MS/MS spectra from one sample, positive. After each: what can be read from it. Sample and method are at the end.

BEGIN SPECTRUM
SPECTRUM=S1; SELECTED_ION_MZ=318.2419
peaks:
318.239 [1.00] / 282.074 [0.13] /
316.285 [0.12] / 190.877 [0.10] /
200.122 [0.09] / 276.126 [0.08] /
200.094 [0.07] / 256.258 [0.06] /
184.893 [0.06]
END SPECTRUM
Tentative composition C18H33NNaO2+. Another ion of the same compound would help confirm this. Retention 263 s.

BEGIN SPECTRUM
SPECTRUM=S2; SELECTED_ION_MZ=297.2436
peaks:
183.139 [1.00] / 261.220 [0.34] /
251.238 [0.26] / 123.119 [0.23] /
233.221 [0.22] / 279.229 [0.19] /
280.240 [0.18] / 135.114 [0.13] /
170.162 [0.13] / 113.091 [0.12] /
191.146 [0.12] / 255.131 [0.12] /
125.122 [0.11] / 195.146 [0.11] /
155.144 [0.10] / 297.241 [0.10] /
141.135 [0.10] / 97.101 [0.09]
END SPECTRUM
Tentative composition C18H33O3+. (p = 0.84). Retention 284 s.
Peak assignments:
97.101: C7H13+
155.144: C10H19O+
183.139: C11H19O2+
251.238: C17H31O+ (CH2O2 lost)
261.220: C18H29O+ (2 H2O lost)
279.229: C18H31O2+ (H2O lost)
297.241: C18H33O3+ precursor

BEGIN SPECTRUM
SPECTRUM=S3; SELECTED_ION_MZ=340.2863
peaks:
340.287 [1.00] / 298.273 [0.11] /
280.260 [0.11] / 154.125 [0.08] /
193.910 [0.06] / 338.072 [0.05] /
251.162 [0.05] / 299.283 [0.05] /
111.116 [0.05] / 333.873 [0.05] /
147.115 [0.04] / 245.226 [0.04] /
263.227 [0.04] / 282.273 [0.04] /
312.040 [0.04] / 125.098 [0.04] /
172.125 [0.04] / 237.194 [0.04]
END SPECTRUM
Tentative composition C20H38NO3+. A better scan would help confirm this. Retention 295 s.

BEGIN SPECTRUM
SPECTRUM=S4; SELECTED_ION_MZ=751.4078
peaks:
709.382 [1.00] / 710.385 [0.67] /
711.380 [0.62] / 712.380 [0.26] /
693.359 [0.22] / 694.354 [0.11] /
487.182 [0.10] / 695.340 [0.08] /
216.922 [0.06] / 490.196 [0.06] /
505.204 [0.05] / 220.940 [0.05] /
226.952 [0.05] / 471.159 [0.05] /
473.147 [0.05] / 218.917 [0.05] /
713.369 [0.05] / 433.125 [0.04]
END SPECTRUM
No confident match or formula. Retention 443 s.

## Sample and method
Source: Homo sapiens
Mass spectrometer: maXis
Preparation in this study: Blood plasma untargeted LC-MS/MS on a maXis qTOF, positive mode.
This injection: time: 480 min after dosing; material: blood plasma; treatment: probe drugs (omeprazole, dextromethorphan, caffeine, midazolam); clinical group: before antibiotics; method: LC-MS/MS positive mode maXis
Study: INN - Drug Metabolism Blood
Keywords: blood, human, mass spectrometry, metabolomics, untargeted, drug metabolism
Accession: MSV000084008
